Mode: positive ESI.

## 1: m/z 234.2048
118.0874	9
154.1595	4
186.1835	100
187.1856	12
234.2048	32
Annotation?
Ion formula probably C12H28NO3+. Retention 284 s.
Peak assignments: 118.0874 C5H12NO2+; 186.1835 C11H24NO+; 234.2048 precursor

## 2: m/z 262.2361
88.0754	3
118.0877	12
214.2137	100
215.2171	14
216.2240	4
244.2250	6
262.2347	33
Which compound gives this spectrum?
Ion formula probably C14H32NO3+. This scan alone may not settle the call. Much of the strong signal is not assigned to this ion. Retention 344 s.

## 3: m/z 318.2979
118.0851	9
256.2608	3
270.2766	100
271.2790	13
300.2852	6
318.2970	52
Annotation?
Ion formula probably C18H40NO3+. Retention 442 s.
Peak assignments: 118.0851 C5H12NO2+; 270.2766 C17H36NO+; 318.2970 precursor

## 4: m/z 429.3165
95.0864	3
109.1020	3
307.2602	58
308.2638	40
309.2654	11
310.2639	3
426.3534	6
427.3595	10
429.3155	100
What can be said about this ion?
By mass alone: 109.1020 C8H13+, 95.0864 C7H11+. Retention 476 s.

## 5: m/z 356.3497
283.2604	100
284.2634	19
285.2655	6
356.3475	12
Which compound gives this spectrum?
Ion formula probably C22H46NO2+. Retention 520 s.
Peak assignments: 283.2604 C18H35O2+

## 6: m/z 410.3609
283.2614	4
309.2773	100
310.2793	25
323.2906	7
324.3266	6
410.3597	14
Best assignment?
Ion formula probably C25H48NO3+. Another ion of the same compound would help confirm this. Retention 521 s.
Peak assignments: 283.2614 C18H35O2+; 309.2773 C20H37O2+; 323.2906 C21H39O2+; 324.3266 C21H42NO+; 410.3597 precursor

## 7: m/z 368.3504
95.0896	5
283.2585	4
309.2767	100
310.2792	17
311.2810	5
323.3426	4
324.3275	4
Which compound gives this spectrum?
C23H46NO2+; most likely C23H46NO2 as [M]+. No structure assigned. Retention 522 s.
Peak assignments: 309.2767 C20H37O2+; 324.3275 C21H42NO+

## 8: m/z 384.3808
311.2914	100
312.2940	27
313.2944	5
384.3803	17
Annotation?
Ion formula C24H50NO2+; adduct and structure open. This scan alone may not settle the call. Retention 570 s.
Peak assignments: 311.2914 C20H39O2+; 384.3803 precursor

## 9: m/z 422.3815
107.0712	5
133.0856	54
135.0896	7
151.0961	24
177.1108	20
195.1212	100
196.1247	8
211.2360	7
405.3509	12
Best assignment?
Tentatively 2-[2-[2-(2-pentadecoxyethoxy)ethoxy]ethoxy]ethanol, CCCCCCCCCCCCCCCOCCOCCOCCOCCO or a related isomer (C23H48O5, [M+NH4]+). Class: Organooxygen compounds. Retention 612 s.
Possible structures for C23H48O5 [M+NH4]+ (probability): 70% 2-[2-[2-(2-pentadecoxyethoxy)ethoxy]ethoxy]ethanol, CCCCCCCCCCCCCCCOCCOCCOCCOCCO; 30% something else
Peak assignments: 107.0712 C4H11O3+; 151.0961 C6H15O4+; 195.1212 C8H19O5+

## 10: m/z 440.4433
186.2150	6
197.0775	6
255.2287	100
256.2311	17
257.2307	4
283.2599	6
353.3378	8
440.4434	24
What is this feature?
Formula candidates: C28H58NO2+ (score 0.29, explains 58%). Retention 616 s.

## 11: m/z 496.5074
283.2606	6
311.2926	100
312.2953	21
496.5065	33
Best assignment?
Formula candidates: C32H66NO2+ (score 0.75, explains 66%). If right, neutral C32H65NO2, [M+H]+. Under C32H66NO2+: main product ions: 311.2926 C20H39O2+, 283.2606 C18H35O2+. Retention 702 s.

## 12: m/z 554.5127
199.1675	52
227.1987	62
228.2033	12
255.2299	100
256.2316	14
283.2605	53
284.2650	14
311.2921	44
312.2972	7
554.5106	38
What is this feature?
Tentatively FAHFA 34:1, CCCCCCC=CCCCCCCCC(=O)OC(CCCCCCCCC)CCCCCCCC(=O)O or a related isomer (C34H64O4, [M+NH4]+). Retention 702 s.
Peak assignments: 199.1675 C12H23O2+; 227.1987 C14H27O2+; 255.2299 C16H31O2+; 283.2605 C18H35O2+; 311.2921 C20H39O2+; 554.5106 precursor

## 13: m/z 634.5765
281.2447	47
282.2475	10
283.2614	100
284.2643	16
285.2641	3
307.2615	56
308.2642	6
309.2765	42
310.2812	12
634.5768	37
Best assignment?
C40H76NO4+; most likely C40H76NO4 as [M]+. No structure assigned. Retention 720 s.
Possible structures for C40H76NO4 [M]+ (probability): 20% CCCCCC=CCC=CCCCCCCCC(=O)OCC[N+](C)(C)CCOC(=O)CCCCCCCCCCCCCCC (in silico); 80% something else
Peak assignments: 281.2447 C18H33O2+; 283.2614 C18H35O2+; 307.2615 C20H35O2+; 309.2765 C20H37O2+; 634.5768 precursor

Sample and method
Study organism: Homo sapiens
MS platform: maXis
Health: no asthma
Material: child mattress dust
Dataset: Mattress Dust
MassIVE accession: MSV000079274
